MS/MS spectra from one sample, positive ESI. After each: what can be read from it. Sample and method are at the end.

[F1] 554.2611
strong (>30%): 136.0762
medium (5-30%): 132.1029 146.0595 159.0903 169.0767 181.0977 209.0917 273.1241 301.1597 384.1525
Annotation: By mass alone: 136.0762 C8H10NO+, 132.1029 C6H14NO2+. Often a marker: 136.0762 (tyrosine immonium); isomers are possible. Retention 5.0 min.

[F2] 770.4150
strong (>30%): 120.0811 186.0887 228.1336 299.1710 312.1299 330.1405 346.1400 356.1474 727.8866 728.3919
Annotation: By mass alone: 120.0811 C8H10N+. Often a marker: 120.0811 (phenylalanine immonium); isomers are possible. Retention 4.9 min.

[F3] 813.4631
strong (>30%): 141.0184 [C6H5O4+] 421.3481 [C30H45O+] 439.3584 [C30H47O2+] 440.3600 457.3684 [C30H49O3+] 458.3714
medium (5-30%): 145.0489 [C6H9O4+] 159.0294 [C6H7O5+] 163.0606 [C6H11O5+] 422.3517
Annotation: Tentatively Kudzusaponin SA1, CC1(C)CC2C3=CCC4C5(C)CCC(OC6OC(C(=O)O)C(O)C(O)C6OC6OC(CO)C(O)C(O)C6O)C(C)(CO)C5CCC4(C)C3(C)CCC2(C)C(O)C1O or a related isomer (C42H68O15, [M+H]+). Retention 5.5 min.
Candidates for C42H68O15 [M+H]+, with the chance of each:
- Kudzusaponin SA1, CC1(C)CC2C3=CCC4C5(C)CCC(OC6OC(C(=O)O)C(O)C(O)C6OC6OC(CO)C(O)C(O)C6O)C(C)(CO)C5CCC4(C)C3(C)CCC2(C)C(O)C1O: 0.35
- CC1(CO)CCC2(CO)C(O)CC3(C)C(=CCC4C5(C)CCC(OC6OC(C(=O)O)C(O)C(OC7OC(CO)C(O)C(O)C7O)C6O)C(C)(C)C5CCC43C)C2C1: 0.04
- CC1(CO)CC(O)C2(C)CCC3(C)C(=CCC4C5(C)CCC(OC6OC(C(=O)O)C(O)C(O)C6OC6OC(CO)C(O)C(O)C6O)C(C)(CO)C5CCC43C)C2C1: 0.04
- none of these: 0.57

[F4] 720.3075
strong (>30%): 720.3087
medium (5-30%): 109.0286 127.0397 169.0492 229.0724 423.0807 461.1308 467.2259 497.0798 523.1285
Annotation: By mass alone: 127.0397 C6H7O3+. Retention 5.0 min.

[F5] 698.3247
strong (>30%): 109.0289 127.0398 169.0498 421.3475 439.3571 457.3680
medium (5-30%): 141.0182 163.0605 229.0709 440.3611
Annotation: By mass alone: 127.0398 C6H7O3+, 109.0289 C6H5O2+. Retention 5.1 min.

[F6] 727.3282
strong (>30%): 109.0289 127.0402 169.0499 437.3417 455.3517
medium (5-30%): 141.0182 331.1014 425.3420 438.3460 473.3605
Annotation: By mass alone: 109.0289 C6H5O2+. Retention 5.1 min.

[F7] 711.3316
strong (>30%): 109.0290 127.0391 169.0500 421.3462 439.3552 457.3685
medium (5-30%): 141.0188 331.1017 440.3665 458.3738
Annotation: By mass alone: 109.0290 C6H5O2+. Retention 5.4 min.

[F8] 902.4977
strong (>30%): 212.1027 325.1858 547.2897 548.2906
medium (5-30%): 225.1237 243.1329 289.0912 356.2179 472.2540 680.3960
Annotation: Unknown. Retention 5.2 min.

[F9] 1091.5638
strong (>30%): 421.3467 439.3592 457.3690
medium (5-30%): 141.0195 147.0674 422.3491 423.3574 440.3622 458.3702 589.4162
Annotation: No annotation. Retention 5.4 min.

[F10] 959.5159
strong (>30%): 421.3468 [C30H45O+] 439.3568 [C30H47O2+] 440.3609 457.3675 [C30H49O3+]
medium (5-30%): 141.0180 [C6H5O4+] 147.0649 [C6H11O4+] 207.1750 [C14H23O+] 233.1913 [C16H25O+] 422.3506 458.3702
Annotation: Tentatively CC1OC(OC2C(OC3C(OC4CCC5(C)C(CCC6(C)C5CC=C5C7CC(C)(CO)CC(O)C7(C)CCC56C)C4(C)CO)OC(C(=O)O)C(O)C3O)OC(CO)C(O)C2O)C(O)C(O)C1O or a related isomer (C48H78O19, [M+H]+). Retention 5.0 min.
Candidates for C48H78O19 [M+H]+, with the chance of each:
- CC1OC(OC2C(OC3C(OC4CCC5(C)C(CCC6(C)C5CC=C5C7CC(C)(CO)CC(O)C7(C)CCC56C)C4(C)CO)OC(C(=O)O)C(O)C3O)OC(CO)C(O)C2O)C(O)C(O)C1O: 0.26
- soyasaponin A3, CC1OC(OC2C(OC3C(OC4CCC5(C)C(CCC6(C)C5CC=C5C7CC(C)(C)C(O)C(O)C7(C)CCC56C)C4(C)CO)OC(C(=O)O)C(O)C3O)OC(CO)C(O)C2O)C(O)C(O)C1O: 0.11
- CC1OC(OC2C(OC3C(OC4CCC5(C)C(CCC6(C)C5CC=C5C7CC(C)(CO)C(C)C(O)C7(C)CCC56C)C4CO)OC(C(=O)O)C(O)C3O)OC(CO)C(O)C2O)C(O)C(O)C1O: 0.05
- none of these: 0.58

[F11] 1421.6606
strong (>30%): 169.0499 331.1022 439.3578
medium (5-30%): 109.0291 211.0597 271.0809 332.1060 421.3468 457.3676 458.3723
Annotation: By mass alone: 109.0291 C6H5O2+. Retention 5.4 min.

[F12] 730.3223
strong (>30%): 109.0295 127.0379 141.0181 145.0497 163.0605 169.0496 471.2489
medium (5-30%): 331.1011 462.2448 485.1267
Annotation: By mass alone: 109.0295 C6H5O2+. Retention 5.4 min.

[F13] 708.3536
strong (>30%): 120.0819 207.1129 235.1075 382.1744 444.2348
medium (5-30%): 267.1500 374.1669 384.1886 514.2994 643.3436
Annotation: By mass alone: 120.0819 C8H10N+. Often a marker: 120.0819 (phenylalanine immonium); isomers are possible. Retention 4.9 min.

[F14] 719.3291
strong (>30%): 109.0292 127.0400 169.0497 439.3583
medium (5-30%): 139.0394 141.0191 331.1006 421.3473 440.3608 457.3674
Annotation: By mass alone: 141.0191 C6H5O4+, 139.0394 C7H7O3+, 127.0400 C6H7O3+, 109.0292 C6H5O2+. Retention 5.4 min.

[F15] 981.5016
strong (>30%): 981.5002 [C48H78NaO19+ precursor]
medium (5-30%): 169.1339 323.2062 [C15H31O7+] 351.2114 [C27H27+] 439.3602 [C30H47O2+] 507.1330
weak (<5%): 189.1204 385.2523 440.3612 [C28H49NaO2+•] 611.3173 [C33H48NaO9+]
Annotation: Likely formula C48H78O19 ([M+Na]+, ion C48H78NaO19+). Retention 5.0 min.
Candidates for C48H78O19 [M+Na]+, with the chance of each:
- CC1OC(OC2C(OC3C(OC4CCC5(C)C(CCC6(C)C5CC=C5C7CC(C)(CO)CC(O)C7(C)CCC56C)C4(C)CO)OC(C(=O)O)C(O)C3O)OC(CO)C(O)C2O)C(O)C(O)C1O: 0.42
- soyasaponin A3, CC1OC(OC2C(OC3C(OC4CCC5(C)C(CCC6(C)C5CC=C5C7CC(C)(C)C(O)C(O)C7(C)CCC56C)C4(C)CO)OC(C(=O)O)C(O)C3O)OC(CO)C(O)C2O)C(O)C(O)C1O: 0.09
- none of these: 0.49

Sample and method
Source given for the study: food metagenome
Instrument: maXis
Study design: A survey of commercially available and homemade beverages (beer, wine, spirits, coffee, tea, milk, juices, soda, kombucha) profiled by untargeted LC-MS/MS for a global foodomics reference. Samples are different beverage types without designed replicates or interventions.
Run details: material: strawberry protein shake; method: C18 RP-UHPLC, positive mode, Bruker maXis Impact; beverage category: complex; extract: ethanol extraction
Dataset: GFOP beverage
Accession: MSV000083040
